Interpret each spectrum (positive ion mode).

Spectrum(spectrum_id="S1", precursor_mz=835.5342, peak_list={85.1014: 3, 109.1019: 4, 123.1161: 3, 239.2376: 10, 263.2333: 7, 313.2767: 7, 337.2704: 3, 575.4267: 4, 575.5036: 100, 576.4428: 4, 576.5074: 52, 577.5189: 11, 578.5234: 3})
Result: A weak lead: PI 34:2, C43H79O13P, [M+H]+. (p = 0.64). tR 7.4 min.
Peak assignments: 577.5189 = C37H69O4+ | 576.5074 = C37H68O4+• | 575.5036 = C37H67O4+ | 239.2376 = C16H31O+

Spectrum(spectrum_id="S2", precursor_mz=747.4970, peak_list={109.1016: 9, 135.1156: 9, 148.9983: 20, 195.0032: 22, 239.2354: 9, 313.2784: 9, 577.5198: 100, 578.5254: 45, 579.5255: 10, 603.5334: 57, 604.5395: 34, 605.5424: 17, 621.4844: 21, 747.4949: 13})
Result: Tentatively CCC=CCC=CCC=CCCCCCC(=O)OC(COC(=O)CCCCCCCCCC=CCCCCCCCC)COP(=O)(O)OCC or a related isomer (C41H73O8P, [M+Na]+). This ion alone may not settle the call. (p = 0.52). tR 8.5 min.
Peak assignments: 747.4949 = C41H73NaO8P+ precursor | 239.2354 = C16H31O+ | 195.0032 = C3H9NaO6P+ | 148.9983 = C2H7NaO4P+ | 109.1016 = C8H13+

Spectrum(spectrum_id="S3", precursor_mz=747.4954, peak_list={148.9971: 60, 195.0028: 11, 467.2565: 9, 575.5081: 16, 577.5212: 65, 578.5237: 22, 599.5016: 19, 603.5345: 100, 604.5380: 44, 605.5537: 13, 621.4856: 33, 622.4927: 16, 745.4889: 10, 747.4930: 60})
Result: C41H73NaO8P+; most likely C41H73O8P as [M+Na]+. No structure assigned. Class: Glycerophospholipids. A better scan would help confirm this. (p = 0.82). tR 9.7 min.
Peak assignments: 605.5537 = C39H73O4+ | 577.5212 = C37H69O4+ | 467.2565 = C25H40O6P+ | 195.0028 = C3H9NaO6P+ | 148.9971 = C2H7NaO4P+
Ranked candidates for C41H73O8P [M+Na]+: CCCCCC=CCC=CCCCCCCCC(=O)OCC(COP(=O)(O)OCC)OC(=O)CCCCCCCC=CCC=CCCCCC, p=0.30 | CCCC=CCC=CCCCCCCCC(=O)OCC(COP(=O)(O)OCC)OC(=O)CCCCCCCCCC=CCC=CCCCCC, p=0.06 | not listed, p=0.64

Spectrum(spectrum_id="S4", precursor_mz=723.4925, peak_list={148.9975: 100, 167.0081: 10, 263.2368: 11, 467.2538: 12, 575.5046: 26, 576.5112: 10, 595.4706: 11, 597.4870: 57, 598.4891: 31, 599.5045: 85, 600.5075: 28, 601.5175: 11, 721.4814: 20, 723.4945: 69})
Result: Tentatively CCCCCC=CCC=CCCCCCCCC(=O)OCC(COP(=O)(O)OCC)OC(=O)CCCCCCCCCCCCCCC or a related isomer (C39H73O8P, [M+Na]+). Class: Glycerophospholipids. This ion alone may not settle the call. (p = 0.52). tR 10.3 min.
Peak assignments: 723.4945 = C39H73NaO8P+ precursor | 601.5175 = C37H70NaO4+ | 599.5045 = C37H68NaO4+ | 467.2538 = C23H41NaO6P+ | 263.2368 = C18H31O+ | 167.0081 = C2H9NaO5P+ | 148.9975 = C2H7NaO4P+

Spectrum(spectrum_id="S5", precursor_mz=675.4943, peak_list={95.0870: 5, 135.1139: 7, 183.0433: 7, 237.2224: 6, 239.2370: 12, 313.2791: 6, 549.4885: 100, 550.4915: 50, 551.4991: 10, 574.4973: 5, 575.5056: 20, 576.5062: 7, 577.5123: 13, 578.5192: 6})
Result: C37H72O8P+; most likely C37H71O8P as [M+H]+. No structure assigned. Class: Glycerophospholipids. A better scan would help confirm this. (p = 0.90). tR 10.4 min.
Peak assignments: 575.5056 = C37H67O4+ | 549.4885 = C35H65O4+ | 239.2370 = C16H31O+ | 237.2224 = C16H29O+ | 183.0433 = C12H7O2+

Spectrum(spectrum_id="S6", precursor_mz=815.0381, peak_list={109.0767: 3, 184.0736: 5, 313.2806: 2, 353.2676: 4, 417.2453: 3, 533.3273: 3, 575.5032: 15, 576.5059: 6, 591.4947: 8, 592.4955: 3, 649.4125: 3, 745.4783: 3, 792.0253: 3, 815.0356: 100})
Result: By mass alone: 109.0767 C6H9N2+. No formula scored well. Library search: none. tR 10.7 min.

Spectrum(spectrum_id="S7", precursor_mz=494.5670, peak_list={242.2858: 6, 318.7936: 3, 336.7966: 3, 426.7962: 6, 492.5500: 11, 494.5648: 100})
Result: Reads as inorganic or metal-containing ion. A better scan would help confirm this. (p = 0.63). tR 10.9 min.

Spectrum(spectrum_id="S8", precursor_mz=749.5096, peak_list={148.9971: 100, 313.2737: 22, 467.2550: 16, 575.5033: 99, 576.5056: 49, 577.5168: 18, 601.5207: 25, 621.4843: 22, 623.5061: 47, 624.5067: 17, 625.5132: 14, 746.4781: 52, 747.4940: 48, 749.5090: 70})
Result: C41H75NaO8P+; most likely C41H75O8P as [M+Na]+. No structure assigned. Class: Glycerophospholipids. A better scan would help confirm this. (p = 0.89). tR 11.2 min.
Peak assignments: 749.5090 = C41H75NaO8P+ precursor | 601.5207 = C39H69O4+ | 313.2737 = C19H37O3+ | 148.9971 = C2H7NaO4P+
Ranked candidates for C41H75O8P [M+Na]+: CCCCCC=CCC=CCCCCCCCC(=O)OC(COC(=O)CCCCCCCC=CCCCCCCCC)COP(=O)(O)OCC, p=0.30 | CCC=CCC=CCC=CCCCCCCCCCC(=O)OC(COC(=O)CCCCCCCCCCCCCCC)COP(=O)(O)OCC, p=0.07 | CCCC=CCC=CCCCCCCCC(=O)OC(COC(=O)CCCCCCCCCC=CCCCCCCCC)COP(=O)(O)OCC, p=0.03 | not listed, p=0.60

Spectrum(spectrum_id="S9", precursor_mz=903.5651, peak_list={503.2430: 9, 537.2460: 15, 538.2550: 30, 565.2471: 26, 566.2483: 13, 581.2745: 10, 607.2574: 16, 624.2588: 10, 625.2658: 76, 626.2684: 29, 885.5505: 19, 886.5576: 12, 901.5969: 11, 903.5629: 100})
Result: Tentative composition C55H75N4O7+. The call may need more than this one scan. (p = 0.61). tR 11.3 min.
Peak assignments: 903.5629 = C55H75N4O7+ precursor | 886.5576 = C55H74N4O6+• | 885.5505 = C55H73N4O6+ | 625.2658 = C35H37N4O7+ | 624.2588 = C35H36N4O7+• | 607.2574 = C35H35N4O6+ | 581.2745 = C34H37N4O5+ | 565.2471 = C33H33N4O5+ | 538.2550 = C29H36N3O7+ | 537.2460 = C29H35N3O7+•
Ranked candidates for C55H74N4O7 [M+H]+: C=Cc1c(C)c2cc3nc(c4c5nc(cc6[nH]c(cc1[nH]2)c(C)c6CC)C(C)=C5C(=O)OC4(O)C(=O)OC)C(CCC(=O)OCC=C(C)CCCC(C)CCCC(C)CCCC(C)C)C3C, p=0.10 | not listed, p=0.90

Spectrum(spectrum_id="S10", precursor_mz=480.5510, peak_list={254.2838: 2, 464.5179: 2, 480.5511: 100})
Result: Tentative composition C33H70N+. A better scan would help confirm this. (p = 0.89). tR 12.8 min.
Peak assignments: 480.5511 = C33H70N+ precursor | 464.5179 = C32H66N+ | 254.2838 = C17H36N+

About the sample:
Acquired on: maXis
Run type: blank
Method: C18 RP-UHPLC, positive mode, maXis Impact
Title: GFOP - Food - Plate12 fruit vegetable
MassIVE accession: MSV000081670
